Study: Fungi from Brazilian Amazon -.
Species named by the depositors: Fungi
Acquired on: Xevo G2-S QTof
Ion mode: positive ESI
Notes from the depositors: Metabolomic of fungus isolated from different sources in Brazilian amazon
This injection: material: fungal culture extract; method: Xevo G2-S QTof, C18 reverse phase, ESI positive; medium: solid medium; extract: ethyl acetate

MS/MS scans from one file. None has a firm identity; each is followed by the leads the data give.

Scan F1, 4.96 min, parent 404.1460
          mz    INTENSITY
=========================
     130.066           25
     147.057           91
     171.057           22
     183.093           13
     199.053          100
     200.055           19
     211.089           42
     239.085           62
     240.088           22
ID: Tentative composition C22H19N4O4+. The selected precursor is its M+1 isotope peak. Confidence 0.71.

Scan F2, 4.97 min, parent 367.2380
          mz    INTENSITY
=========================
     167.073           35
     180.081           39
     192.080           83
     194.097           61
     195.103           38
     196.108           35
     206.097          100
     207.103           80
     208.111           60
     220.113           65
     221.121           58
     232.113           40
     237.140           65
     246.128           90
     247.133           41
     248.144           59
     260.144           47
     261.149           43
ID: [M+H]+ of C23H30N2O2, probably Fumigaclavine C, C=CC(C)(C)c1[nH]c2cccc3c2c1CC1C3C(OC(C)=O)C(C)CN1C. Likely class: Ergoline and derivatives. Confidence 0.88.
Structure candidates for C23H30N2O2 [M+H]+, most likely first: Fumigaclavine C, C=CC(C)(C)c1[nH]c2cccc3c2c1CC1C3C(OC(C)=O)C(C)CN1C: 88% | none of these: 12%
Peaks: 248.144: C18H18N+ | 237.140: C16H17N2+ | 220.113: C16H14N+ | 208.111: C15H14N+ | 206.097: C15H12N+ | 194.097: C14H12N+ | 192.080: C14H10N+ | 180.081: C13H10N+

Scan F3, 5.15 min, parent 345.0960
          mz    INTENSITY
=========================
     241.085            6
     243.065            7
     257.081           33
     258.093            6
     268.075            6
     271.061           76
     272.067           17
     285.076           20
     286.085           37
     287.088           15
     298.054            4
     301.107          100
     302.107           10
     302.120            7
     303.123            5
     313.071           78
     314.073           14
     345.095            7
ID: [M+H]+ of C18H16O7, probably Trypacidin, COC(=O)C1=CC(=O)C=C(OC)C12Oc1cc(C)cc(OC)c1C2=O. Likely class: Benzofurans. Confidence 0.81.
Structure candidates for C18H16O7 [M+H]+, most likely first: Trypacidin, COC(=O)C1=CC(=O)C=C(OC)C12Oc1cc(C)cc(OC)c1C2=O: 81% | none of these: 19%
Peaks: 345.095: precursor | 313.071: C17H13O6+ (loss of CH4O) | 301.107: C17H17O5+ (loss of CO2) | 285.076: C16H13O5+ from *C1=CC(=O)C=C(OC)C12Oc1cc(C)cc(OC)c1C2=O | 271.061: C15H11O5+ (loss of C3H6O2) | 257.081: C15H13O4+ (loss of C3H4O3) | 243.065: C14H11O4+ | 241.085: C15H13O3+
